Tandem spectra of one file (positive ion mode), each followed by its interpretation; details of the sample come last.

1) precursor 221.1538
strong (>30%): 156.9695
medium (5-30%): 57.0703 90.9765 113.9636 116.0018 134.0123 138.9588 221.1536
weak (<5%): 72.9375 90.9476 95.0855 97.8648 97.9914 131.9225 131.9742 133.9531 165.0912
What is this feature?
Tentative composition C14H21O2+. A better scan would help confirm this. Much of the strong signal is not assigned to this ion. It comes off at 367 s.

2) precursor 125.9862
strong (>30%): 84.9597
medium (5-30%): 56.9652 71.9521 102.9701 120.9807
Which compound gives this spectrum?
Likely calcium adduct ion: CaC3H4NO2+. It comes off at 367 s.

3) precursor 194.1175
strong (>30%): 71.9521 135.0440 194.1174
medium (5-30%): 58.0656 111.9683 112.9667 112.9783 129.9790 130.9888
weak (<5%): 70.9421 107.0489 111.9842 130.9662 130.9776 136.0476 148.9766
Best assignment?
Mass differences fit C3H9N to 135.0440. Assigned ions: 135.0440 C8H7O2+, 58.0656 C3H8N+. Ion C11H16NO2+, likely [M]+ of C11H16NO2; structure open. It comes off at 368 s.

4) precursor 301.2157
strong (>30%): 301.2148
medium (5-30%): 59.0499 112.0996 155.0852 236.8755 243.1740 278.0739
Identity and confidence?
Main product ions: 243.1740 C17H23O+, 155.0852 C12H11+, 59.0499 C3H7O+. Tentative composition C20H29O2+. It comes off at 369 s.
Chance of each structure for C20H28O2 [M+H]+: 0.13 CC12CCC(=O)C=C1CCC1C2=CCC2(C)C1CCC2(C)O | 0.07 CC(C)(O)c1ccc2c(c1)C(=O)CC1C(C)(C)CCCC21C | 0.80 none of these

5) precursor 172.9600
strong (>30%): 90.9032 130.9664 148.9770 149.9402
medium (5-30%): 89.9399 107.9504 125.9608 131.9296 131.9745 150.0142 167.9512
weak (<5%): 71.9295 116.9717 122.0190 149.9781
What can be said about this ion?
Likely inorganic or metal-containing ion. It comes off at 370 s.

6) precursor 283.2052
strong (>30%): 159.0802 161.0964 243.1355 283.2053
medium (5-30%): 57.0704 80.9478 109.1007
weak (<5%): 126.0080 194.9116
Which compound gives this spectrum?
Fragment formulas: 161.0964 C11H13O+, 159.0802 C11H11O+, 109.1007 C8H13+. Tentative composition C20H27O+. It comes off at 370 s.

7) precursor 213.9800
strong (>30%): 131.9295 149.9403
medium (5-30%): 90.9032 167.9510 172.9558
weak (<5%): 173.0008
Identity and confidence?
Likely inorganic or metal-containing ion. It comes off at 370 s.

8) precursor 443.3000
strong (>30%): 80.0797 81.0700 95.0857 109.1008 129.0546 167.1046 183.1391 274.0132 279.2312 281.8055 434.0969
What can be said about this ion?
Assigned ions: 279.2312 C18H31O2+, 129.0546 C6H9O3+, 109.1008 C8H13+, 95.0857 C7H11+, 81.0700 C6H9+. Tentative composition C24H43O7+. It comes off at 371 s.
Chance of each structure for C24H42O7 [M+H]+: 0.11 CCCCCCCCCCCC(=O)OCC1OC2OC(C)(C)OC2C2OC(C)(C)OC12 | 0.89 none of these

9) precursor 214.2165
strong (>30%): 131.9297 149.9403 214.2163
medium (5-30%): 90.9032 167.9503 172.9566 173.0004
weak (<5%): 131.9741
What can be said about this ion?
Likely inorganic or metal-containing ion. It comes off at 373 s.

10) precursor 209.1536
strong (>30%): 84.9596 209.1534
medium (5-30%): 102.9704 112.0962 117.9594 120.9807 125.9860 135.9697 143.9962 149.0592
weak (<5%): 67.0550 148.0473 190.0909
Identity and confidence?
The ion is C13H21O2+. A better scan would help confirm this. Much of the strong signal is not assigned to this ion. It comes off at 374 s.

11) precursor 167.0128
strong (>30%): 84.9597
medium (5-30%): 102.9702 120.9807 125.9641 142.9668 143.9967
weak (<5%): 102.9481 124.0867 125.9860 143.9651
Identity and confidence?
Likely inorganic or metal-containing ion. It comes off at 375 s.

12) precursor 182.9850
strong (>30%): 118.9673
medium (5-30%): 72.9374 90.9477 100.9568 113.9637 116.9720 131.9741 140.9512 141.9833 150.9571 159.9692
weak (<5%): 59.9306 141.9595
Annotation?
Likely inorganic or metal-containing ion. It comes off at 376 s.

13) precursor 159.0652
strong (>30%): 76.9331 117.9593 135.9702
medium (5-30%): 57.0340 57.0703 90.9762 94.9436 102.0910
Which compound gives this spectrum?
Likely inorganic or metal-containing ion. It comes off at 378 s.

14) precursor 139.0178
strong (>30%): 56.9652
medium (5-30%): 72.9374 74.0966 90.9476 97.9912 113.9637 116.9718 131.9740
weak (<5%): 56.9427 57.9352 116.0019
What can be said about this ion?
Likely inorganic or metal-containing ion. It comes off at 378 s.

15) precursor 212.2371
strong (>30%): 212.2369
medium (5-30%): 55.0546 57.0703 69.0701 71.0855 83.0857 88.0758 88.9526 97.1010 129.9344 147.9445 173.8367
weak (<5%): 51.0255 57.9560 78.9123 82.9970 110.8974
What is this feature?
Peaks explained: 83.0857 C6H11+, 69.0701 C5H9+, 57.0703 C4H9+, 55.0546 C4H7+. The ion is C14H30N+. It comes off at 380 s.

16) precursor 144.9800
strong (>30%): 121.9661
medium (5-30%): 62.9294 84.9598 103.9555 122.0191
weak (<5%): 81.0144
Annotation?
Likely inorganic or metal-containing ion. It comes off at 388 s.

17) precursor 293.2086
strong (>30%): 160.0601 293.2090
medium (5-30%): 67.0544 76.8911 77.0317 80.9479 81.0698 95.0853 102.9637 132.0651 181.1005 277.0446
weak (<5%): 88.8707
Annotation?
Tentative composition C16H30NaO3+. Another ion of the same compound would help confirm this. It comes off at 388 s.

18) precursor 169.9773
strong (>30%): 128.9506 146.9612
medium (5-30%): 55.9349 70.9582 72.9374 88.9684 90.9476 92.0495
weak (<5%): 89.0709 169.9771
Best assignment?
Likely inorganic or metal-containing ion. It comes off at 390 s.

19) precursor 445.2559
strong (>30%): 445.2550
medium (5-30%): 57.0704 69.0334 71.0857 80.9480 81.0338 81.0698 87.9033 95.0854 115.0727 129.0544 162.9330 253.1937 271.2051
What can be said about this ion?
Tentative composition C24H38NaO6+. A better scan would help confirm this. It comes off at 390 s.

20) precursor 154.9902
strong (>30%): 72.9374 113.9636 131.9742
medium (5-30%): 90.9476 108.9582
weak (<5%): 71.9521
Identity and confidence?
Likely inorganic or metal-containing ion. It comes off at 391 s.

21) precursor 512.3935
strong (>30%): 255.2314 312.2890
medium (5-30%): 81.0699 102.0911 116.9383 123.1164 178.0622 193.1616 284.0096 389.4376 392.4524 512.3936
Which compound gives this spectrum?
Peaks explained: 312.2890 C19H38NO2+, 255.2314 C16H31O2+, 123.1164 C9H15+, 102.0911 C5H12NO+, 81.0699 C6H9+. Ion C29H54NO6+, likely [M+H]+ of C29H53NO6; structure open. It comes off at 396 s.
Chance of each structure for C29H53NO6 [M+H]+: 0.17 CCCCCCCCCCCCCC(=O)OCCN1C(C)(C)CC(OC(=O)CCC(=O)O)CC1(C)C (in silico) | 0.83 none of these

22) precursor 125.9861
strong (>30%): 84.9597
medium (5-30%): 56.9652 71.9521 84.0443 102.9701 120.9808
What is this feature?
Likely calcium adduct ion: CaC3H4NO2+. It comes off at 398 s.

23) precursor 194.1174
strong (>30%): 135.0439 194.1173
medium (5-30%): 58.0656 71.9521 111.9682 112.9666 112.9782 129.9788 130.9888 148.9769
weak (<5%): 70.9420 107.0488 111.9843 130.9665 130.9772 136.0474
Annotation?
Mass differences fit C3H9N to 135.0439. Fragments: 135.0439 C8H7O2+, 58.0656 C3H8N+. Ion C11H16NO2+, likely [M]+ of C11H16NO2; structure open. It comes off at 399 s.
Chance of each structure for C11H16NO2 [M]+: 0.48 (4-carboxyphenyl)methyl-trimethylazanium, C[N+](C)(C)Cc1ccc(C(=O)O)cc1 | 0.03 (3-carboxyphenyl)methyl-trimethylazanium, C[N+](C)(C)Cc1cccc(C(=O)O)c1 | 0.49 none of these

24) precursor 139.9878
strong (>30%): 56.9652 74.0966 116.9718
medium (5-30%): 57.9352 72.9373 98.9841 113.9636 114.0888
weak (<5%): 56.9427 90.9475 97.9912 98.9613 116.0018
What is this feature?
Likely inorganic or metal-containing ion. It comes off at 399 s.

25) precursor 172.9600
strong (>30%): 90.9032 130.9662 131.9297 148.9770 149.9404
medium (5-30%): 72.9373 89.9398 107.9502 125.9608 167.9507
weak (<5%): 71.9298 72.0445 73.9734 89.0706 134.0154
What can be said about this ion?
Likely inorganic or metal-containing ion. It comes off at 400 s.

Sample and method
Species: Homo sapiens
Instrument: Q Exactive
Sample: material: blood plasma; sampling clock time: 5:20; extract: methanol-water (4:1); clinical group: sleep deprivation; time: Visit1; method: C18 positive mode Q Exactive
Data set: ONR Primary - Human-Plasma
Repository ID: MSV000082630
